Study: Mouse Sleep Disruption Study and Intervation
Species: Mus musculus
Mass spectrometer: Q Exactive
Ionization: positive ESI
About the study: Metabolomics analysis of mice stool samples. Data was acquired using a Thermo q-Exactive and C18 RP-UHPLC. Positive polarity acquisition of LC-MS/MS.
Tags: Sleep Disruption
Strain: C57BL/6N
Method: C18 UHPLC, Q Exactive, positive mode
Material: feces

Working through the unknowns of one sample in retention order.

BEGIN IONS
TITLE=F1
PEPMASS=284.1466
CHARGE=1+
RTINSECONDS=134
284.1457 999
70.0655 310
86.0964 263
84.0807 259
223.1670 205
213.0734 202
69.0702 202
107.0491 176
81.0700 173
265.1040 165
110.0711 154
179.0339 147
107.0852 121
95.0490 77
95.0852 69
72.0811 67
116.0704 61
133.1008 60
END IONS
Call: Tentative composition C12H23NNaO5+. Another ion of the same compound would help confirm this. Confidence 0.50.
Peak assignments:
69.0702 C5H9+
70.0655 C4H8N+
72.0811 C4H10N+
81.0700 C6H9+
84.0807 C5H10N+
86.0964 C5H12N+
95.0490 C6H7O+
95.0852 C7H11+
107.0491 C7H7O+
107.0852 C8H11+
116.0704 C5H10NO2+
133.1008 C10H13+
213.0734 C8H14NaO5+
284.1457 C12H23NNaO5+ (precursor)

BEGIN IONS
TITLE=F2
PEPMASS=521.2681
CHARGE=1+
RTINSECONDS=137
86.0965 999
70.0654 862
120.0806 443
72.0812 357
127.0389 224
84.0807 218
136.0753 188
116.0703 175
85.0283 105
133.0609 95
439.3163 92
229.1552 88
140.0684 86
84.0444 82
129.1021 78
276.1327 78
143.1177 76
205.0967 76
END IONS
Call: [M+H]+ of C24H36N6O7; a weak lead is CCC(C)C(NC(=O)CNC(=O)C(Cc1ccccc1)NC(=O)C(C)N)C(=O)NC(CC(N)=O)C(=O)O or something close to it. A better scan would help confirm this. Confidence 0.50.
Possible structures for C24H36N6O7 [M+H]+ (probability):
CCC(C)C(NC(=O)CNC(=O)C(Cc1ccccc1)NC(=O)C(C)N)C(=O)NC(CC(N)=O)C(=O)O (0.36)
not listed (0.64)
Peak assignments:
70.0654 C4H8N+
72.0812 C4H10N+
84.0444 C4H6NO+
84.0807 C5H10N+
85.0283 C4H5O2+
86.0965 C5H12N+
116.0703 C5H10NO2+
120.0806 C8H10N+
127.0389 C6H7O3+
129.1021 C6H13N2O+
133.0609 C4H9N2O3+
136.0753 C8H10NO+
143.1177 C7H15N2O+
205.0967 C11H13N2O2+
229.1552 C11H21N2O3+

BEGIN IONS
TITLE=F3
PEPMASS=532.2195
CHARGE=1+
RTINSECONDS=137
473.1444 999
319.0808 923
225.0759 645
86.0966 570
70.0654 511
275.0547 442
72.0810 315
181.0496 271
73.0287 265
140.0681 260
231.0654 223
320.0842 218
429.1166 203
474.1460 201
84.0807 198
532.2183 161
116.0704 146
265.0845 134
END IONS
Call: Tentative composition C27H34NO10+. Confidence 0.59.
Peak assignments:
70.0654 C4H8N+
72.0810 C4H10N+
73.0287 C3H5O2+
84.0807 C5H10N+
86.0966 C5H12N+
116.0704 C5H10NO2+
181.0496 C9H9O4+
225.0759 C11H13O5+
231.0654 C13H11O4+
265.0845 C17H13O3+
275.0547 C14H11O6+
319.0808 C16H15O7+
429.1166 C22H21O9+
473.1444 C24H25O10+
532.2183 C27H34NO10+ (precursor)

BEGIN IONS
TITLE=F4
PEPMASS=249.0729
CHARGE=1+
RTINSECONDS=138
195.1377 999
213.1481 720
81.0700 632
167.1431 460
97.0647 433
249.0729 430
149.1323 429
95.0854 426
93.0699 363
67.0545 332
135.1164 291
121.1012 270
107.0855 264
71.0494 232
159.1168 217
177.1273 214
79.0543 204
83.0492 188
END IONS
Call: Tentative composition C11H14NaO5+. Another ion of the same compound would help confirm this. Confidence 0.77.
Peak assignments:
67.0545 C5H7+
71.0494 C4H7O+
79.0543 C6H7+
81.0700 C6H9+
83.0492 C5H7O+
93.0699 C7H9+
95.0854 C7H11+
97.0647 C6H9O+
107.0855 C8H11+
121.1012 C9H13+
249.0729 C11H14NaO5+ (precursor)

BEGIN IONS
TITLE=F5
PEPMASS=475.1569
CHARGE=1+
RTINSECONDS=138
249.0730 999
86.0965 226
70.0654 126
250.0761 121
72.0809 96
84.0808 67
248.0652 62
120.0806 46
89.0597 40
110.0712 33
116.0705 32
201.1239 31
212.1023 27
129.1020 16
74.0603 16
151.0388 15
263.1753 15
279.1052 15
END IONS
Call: Low-mass fragments fit 86.0965 C5H12N+, 84.0808 C5H10N+, 72.0809 C4H10N+, 70.0654 C4H8N+. Commonly read as 86.0965 (leucine or isoleucine immonium), though other structures fit. Formula: undetermined. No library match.

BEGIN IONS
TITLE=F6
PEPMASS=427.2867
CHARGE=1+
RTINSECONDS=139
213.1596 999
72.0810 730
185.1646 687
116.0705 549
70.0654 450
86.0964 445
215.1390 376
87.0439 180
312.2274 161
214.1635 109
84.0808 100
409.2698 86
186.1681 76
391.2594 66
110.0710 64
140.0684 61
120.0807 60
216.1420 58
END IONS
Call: Low-mass fragments fit 120.0807 C8H10N+, 116.0705 C5H10NO2+, 110.0710 C5H8N3+, 87.0439 C4H7O2+, 86.0964 C5H12N+, 84.0808 C5H10N+, 72.0810 C4H10N+, 70.0654 C4H8N+. Commonly read as 86.0964 (leucine or isoleucine immonium), 70.0654 (proline immonium), though other structures fit. Formula: undetermined. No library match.

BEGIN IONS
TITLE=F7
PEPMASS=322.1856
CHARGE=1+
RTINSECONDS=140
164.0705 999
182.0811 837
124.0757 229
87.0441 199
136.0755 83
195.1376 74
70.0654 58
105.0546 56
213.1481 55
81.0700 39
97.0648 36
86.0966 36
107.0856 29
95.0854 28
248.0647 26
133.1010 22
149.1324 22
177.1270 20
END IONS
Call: Tentative composition C14H28NO7+. The call may need more than this one scan. Confidence 0.70.
Peak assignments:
87.0441 C4H7O2+
105.0546 C4H9O3+
164.0705 C9H10NO2+
195.1376 C12H19O2+
213.1481 C12H21O3+

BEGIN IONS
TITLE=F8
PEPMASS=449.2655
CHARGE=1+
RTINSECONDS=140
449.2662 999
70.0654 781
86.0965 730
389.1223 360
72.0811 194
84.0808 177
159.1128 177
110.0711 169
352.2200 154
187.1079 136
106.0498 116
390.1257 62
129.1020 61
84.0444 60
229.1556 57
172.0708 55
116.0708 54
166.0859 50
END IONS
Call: Low-mass fragments fit 172.0708 C6H10N3O3+, 116.0708 C5H10NO2+, 106.0498 C3H8NO3+, 86.0965 C5H12N+, 84.0808 C5H10N+, 84.0444 C4H6NO+, 72.0811 C4H10N+, 70.0654 C4H8N+. Commonly read as 86.0965 (leucine or isoleucine immonium), 84.0808 (lysine or pipecolate immonium), 70.0654 (proline immonium), though other structures fit. Formula: undetermined. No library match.

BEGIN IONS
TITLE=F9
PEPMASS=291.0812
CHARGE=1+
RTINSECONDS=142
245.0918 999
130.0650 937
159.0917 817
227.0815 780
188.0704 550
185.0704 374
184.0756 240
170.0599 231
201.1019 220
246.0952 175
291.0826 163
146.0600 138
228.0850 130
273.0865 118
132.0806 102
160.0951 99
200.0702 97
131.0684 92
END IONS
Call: Reads as calcium adduct ion (CaC13H19N2OS+). Confidence 0.52.

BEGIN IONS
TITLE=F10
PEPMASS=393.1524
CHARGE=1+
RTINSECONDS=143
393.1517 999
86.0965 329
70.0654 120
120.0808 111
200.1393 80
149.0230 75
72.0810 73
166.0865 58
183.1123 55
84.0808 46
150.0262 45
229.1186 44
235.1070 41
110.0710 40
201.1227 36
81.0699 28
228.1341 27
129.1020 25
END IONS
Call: Low-mass fragments fit 120.0808 C8H10N+, 110.0710 C5H8N3+, 86.0965 C5H12N+, 84.0808 C5H10N+, 81.0699 C6H9+, 72.0810 C4H10N+, 70.0654 C4H8N+. Commonly read as 120.0808 (phenylalanine immonium), 86.0965 (leucine or isoleucine immonium), 70.0654 (proline immonium), though other structures fit. Formula: undetermined. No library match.

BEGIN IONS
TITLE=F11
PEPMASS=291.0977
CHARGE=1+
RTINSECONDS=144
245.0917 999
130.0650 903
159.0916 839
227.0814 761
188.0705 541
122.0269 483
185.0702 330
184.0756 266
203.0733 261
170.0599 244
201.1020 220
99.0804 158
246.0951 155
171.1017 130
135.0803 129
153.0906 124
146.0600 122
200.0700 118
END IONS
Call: Tentatively Malonyltryptophan, O=C(O)CC(=O)NC(Cc1c[nH]c2ccccc12)C(=O)O (C14H14N2O5, [M+H]+). Confidence 0.65.
Possible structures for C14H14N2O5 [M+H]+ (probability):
Malonyltryptophan, O=C(O)CC(=O)NC(Cc1c[nH]c2ccccc12)C(=O)O (0.65)
not listed (0.35)
Peak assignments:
99.0804 C6H11O+
130.0650 C9H8N+
135.0803 C9H11O+
146.0600 C9H8NO+
159.0916 C10H11N2+
170.0599 C11H8NO+
184.0756 C12H10NO+
185.0702 C11H9N2O+
188.0705 C11H10NO2+
200.0700 C12H10NO2+
201.1020 C12H13N2O+
227.0814 C13H11N2O2+
245.0917 C13H13N2O3+

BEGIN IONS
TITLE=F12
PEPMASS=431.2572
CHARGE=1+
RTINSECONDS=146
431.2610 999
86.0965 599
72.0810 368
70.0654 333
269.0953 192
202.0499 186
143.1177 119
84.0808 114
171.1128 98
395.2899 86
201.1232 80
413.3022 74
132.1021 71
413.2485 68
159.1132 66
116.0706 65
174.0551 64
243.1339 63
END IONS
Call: Mass differences fit H2O to 413.2485. Tentative formulas, best first: C21H39N2O5S+, score 0.57. The first would be C21H38N2O5S as [M+H]+. Under C21H39N2O5S+: fragment formulas: 413.2485 C21H37N2O4S+, 243.1339 C11H19N2O4+, 202.0499 C11H8NO3+, 201.1232 C9H17N2O3+, 174.0551 C10H8NO2+, 171.1128 C8H15N2O2+, 159.1132 C7H15N2O2+, 143.1177 C7H15N2O+, 132.1021 C6H14NO2+, 116.0706 C5H10NO2+, 86.0965 C5H12N+, 84.0808 C5H10N+, 72.0810 C4H10N+, 70.0654 C4H8N+. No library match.

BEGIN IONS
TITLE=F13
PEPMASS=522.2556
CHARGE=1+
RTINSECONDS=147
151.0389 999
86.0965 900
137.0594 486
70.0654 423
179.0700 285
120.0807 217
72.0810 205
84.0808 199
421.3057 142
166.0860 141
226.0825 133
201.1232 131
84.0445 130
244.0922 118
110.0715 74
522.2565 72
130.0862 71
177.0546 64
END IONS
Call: Ion C24H36N5O8+, likely [M+H]+ of C24H35N5O8; structure open. A better scan would help confirm this. Confidence 0.80.
Possible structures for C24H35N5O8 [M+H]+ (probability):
CC(C)CC(NC(=O)C(N)CCC(N)=O)C(=O)NC(CC(=O)O)C(=O)NC(Cc1ccccc1)C(=O)O (in silico) (0.11)
CCC(C)C(NC(=O)C(N)CCC(N)=O)C(=O)NC(CC(=O)O)C(=O)NC(Cc1ccccc1)C(=O)O (in silico) (0.03)
not listed (0.86)
Peak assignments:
70.0654 C4H8N+
72.0810 C4H10N+
84.0445 C4H6NO+
84.0808 C5H10N+
86.0965 C5H12N+
110.0715 C5H8N3+
120.0807 C8H10N+
130.0862 C6H12NO2+
137.0594 C8H9O2+
151.0389 C8H7O3+
166.0860 C9H12NO2+
177.0546 C10H9O3+
179.0700 C10H11O3+
201.1232 C9H17N2O3+
226.0825 C9H12N3O4+
244.0922 C9H14N3O5+
522.2565 C24H36N5O8+ (precursor)

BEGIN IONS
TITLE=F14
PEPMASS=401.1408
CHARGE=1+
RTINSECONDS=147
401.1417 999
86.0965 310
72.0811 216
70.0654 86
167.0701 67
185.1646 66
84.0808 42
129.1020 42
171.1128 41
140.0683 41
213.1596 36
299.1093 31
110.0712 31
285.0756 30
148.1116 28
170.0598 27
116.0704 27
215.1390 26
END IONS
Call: Low-mass fragments fit 148.1116 C10H14N+, 116.0704 C5H10NO2+, 86.0965 C5H12N+, 84.0808 C5H10N+, 72.0811 C4H10N+, 70.0654 C4H8N+. Commonly read as 86.0965 (leucine or isoleucine immonium), 70.0654 (proline immonium), though other structures fit. Formula: undetermined. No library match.

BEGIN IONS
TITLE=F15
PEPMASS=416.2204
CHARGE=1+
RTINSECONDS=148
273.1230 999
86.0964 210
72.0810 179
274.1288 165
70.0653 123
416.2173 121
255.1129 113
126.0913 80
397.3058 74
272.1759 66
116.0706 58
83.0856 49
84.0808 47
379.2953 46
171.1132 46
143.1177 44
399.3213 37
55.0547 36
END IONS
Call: Low-mass fragments fit 116.0706 C5H10NO2+, 86.0964 C5H12N+, 72.0810 C4H10N+, 70.0653 C4H8N+. Commonly read as 86.0964 (leucine or isoleucine immonium), though other structures fit. Formula: undetermined. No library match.

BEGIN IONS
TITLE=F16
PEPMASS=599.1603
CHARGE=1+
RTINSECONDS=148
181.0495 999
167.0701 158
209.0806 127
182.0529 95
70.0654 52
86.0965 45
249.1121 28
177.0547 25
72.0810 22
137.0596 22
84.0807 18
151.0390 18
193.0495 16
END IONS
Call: Tentative composition C26H31O16+. Confidence 0.53.
Peak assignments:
167.0701 C9H11O3+
181.0495 C9H9O4+
209.0806 C11H13O4+

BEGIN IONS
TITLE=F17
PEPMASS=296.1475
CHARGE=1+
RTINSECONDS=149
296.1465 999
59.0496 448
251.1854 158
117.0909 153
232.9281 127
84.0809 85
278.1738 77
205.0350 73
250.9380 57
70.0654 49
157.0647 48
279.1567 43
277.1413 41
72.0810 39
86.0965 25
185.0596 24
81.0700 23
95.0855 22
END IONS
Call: Tentative composition C18H19N2O2+. What was isolated is the M+1 isotope of that ion. Confidence 0.60.

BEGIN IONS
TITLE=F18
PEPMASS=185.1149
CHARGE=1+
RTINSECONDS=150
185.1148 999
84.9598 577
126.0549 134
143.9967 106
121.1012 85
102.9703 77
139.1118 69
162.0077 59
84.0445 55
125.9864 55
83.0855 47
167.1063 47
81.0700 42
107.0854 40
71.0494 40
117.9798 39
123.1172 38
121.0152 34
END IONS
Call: Formula: undetermined. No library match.

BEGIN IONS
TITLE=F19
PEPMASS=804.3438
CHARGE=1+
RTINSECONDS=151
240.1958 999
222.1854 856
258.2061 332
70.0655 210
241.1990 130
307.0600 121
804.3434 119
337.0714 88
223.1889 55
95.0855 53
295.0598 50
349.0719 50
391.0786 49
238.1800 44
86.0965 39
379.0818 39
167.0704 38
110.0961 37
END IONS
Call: Low-mass fragments fit 95.0855 C7H11+, 70.0655 C4H8N+. Commonly read as 70.0655 (proline immonium), though other structures fit. Formula: undetermined. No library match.

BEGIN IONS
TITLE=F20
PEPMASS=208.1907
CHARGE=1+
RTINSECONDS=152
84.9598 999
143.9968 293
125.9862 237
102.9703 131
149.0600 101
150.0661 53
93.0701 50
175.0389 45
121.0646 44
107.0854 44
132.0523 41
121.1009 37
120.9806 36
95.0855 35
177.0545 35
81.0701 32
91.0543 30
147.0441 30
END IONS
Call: Tentative composition C10H26NO3+. The call may need more than this one scan. Some main peaks are unassigned, so the spectrum may be mixed.

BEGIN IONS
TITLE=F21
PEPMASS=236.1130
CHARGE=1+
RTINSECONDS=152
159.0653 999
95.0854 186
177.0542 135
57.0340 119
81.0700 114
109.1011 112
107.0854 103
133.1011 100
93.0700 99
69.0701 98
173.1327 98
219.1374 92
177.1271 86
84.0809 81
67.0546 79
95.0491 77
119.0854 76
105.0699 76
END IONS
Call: Tentative composition C9H18NO6+. The call may need more than this one scan. Confidence 0.64.
Possible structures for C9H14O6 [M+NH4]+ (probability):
triacetin, CC(=O)OCC(COC(C)=O)OC(C)=O (0.40)
1,1-diacetyloxypropan-2-yl acetate, CC(=O)OC(C)C(OC(C)=O)OC(C)=O (0.05)
not listed (0.55)
Peak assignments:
57.0340 C3H5O+
67.0546 C5H7+
69.0701 C5H9+
81.0700 C6H9+
93.0700 C7H9+
95.0491 C6H7O+
95.0854 C7H11+
105.0699 C8H9+
107.0854 C8H11+
109.1011 C8H13+
159.0653 C7H11O4+

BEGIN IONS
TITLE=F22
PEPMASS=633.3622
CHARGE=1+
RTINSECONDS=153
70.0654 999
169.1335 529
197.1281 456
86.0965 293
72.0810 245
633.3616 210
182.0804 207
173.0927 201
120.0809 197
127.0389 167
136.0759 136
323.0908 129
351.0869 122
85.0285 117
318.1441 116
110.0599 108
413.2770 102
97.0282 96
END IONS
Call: Ion C31H49N6O8+, likely [M+H]+ of C31H48N6O8; structure open. Likely class: Polypeptides. Confidence 0.86.
Possible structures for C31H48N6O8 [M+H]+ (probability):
CC(C)C(NC(=O)C(NC(=O)C(NC(=O)C1CCCN1C(=O)C(Cc1ccc(O)cc1)NC(=O)CN)C(C)C)C(C)C)C(=O)O (in silico) (0.22)
not listed (0.78)
Peak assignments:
70.0654 C4H8N+
72.0810 C4H10N+
85.0285 C4H5O2+
86.0965 C5H12N+
97.0282 C5H5O2+
110.0599 C6H8NO+
120.0809 C8H10N+
127.0389 C6H7O3+
136.0759 C8H10NO+
169.1335 C9H17N2O+
173.0927 C7H13N2O3+
182.0804 C9H12NO3+
197.1281 C10H17N2O2+
318.1441 C16H20N3O4+
633.3616 C31H49N6O8+ (precursor)

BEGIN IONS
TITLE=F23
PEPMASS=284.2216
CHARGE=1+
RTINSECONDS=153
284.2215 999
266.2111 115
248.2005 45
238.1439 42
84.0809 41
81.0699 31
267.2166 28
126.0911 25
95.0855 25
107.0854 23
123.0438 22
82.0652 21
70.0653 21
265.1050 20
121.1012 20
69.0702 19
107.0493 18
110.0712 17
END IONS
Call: Ion C16H30NO3+, likely [M+H]+ of C16H29NO3; structure open. Confidence 0.77.
Peak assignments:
69.0702 C5H9+
70.0653 C4H8N+
81.0699 C6H9+
82.0652 C5H8N+
84.0809 C5H10N+
95.0855 C7H11+
107.0493 C7H7O+
107.0854 C8H11+
121.1012 C9H13+
123.0438 C7H7O2+
126.0911 C7H12NO+
248.2005 C16H26NO+
266.2111 C16H28NO2+
284.2215 C16H30NO3+ (precursor)

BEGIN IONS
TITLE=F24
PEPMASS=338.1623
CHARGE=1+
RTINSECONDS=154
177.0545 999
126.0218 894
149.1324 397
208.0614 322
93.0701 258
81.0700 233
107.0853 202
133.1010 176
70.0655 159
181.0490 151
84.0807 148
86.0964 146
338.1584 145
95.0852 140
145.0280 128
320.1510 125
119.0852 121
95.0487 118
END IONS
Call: Mass differences fit H2O to 320.1510. Tentative formulas, best first: C14H28NO6S+, score 0.84; C17H25ClN3O2+, score 0.15. The first would be C14H27NO6S as [M+H]+. Under C14H28NO6S+: assigned ions: 320.1510 C14H26NO5S+, 181.0490 C9H9O4+, 177.0545 C10H9O3+, 149.1324 C11H17+, 145.0280 C9H5O2+, 133.1010 C10H13+, 126.0218 C2H8NO3S+, 119.0852 C9H11+, 107.0853 C8H11+, 95.0852 C7H11+, 95.0487 C6H7O+, 93.0701 C7H9+, 86.0964 C5H12N+, 84.0807 C5H10N+, 81.0700 C6H9+, 70.0655 C4H8N+. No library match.

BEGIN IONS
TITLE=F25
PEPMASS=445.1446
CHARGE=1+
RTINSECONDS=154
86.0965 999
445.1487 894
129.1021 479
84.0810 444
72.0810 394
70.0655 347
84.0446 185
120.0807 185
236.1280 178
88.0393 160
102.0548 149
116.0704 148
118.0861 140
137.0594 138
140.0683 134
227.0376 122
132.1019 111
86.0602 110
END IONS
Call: Tentative formulas, best first: C18H25N2O11+, score 0.54. The first would be C18H24N2O11 as [M+H]+. Under C18H25N2O11+: peaks explained: 236.1280 C13H18NO3+, 137.0594 C8H9O2+, 132.1019 C6H14NO2+, 129.1021 C6H13N2O+, 120.0807 C8H10N+, 118.0861 C5H12NO2+, 116.0704 C5H10NO2+, 102.0548 C4H8NO2+, 88.0393 C3H6NO2+, 86.0965 C5H12N+, 86.0602 C4H8NO+, 84.0810 C5H10N+, 84.0446 C4H6NO+, 72.0810 C4H10N+, 70.0655 C4H8N+. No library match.
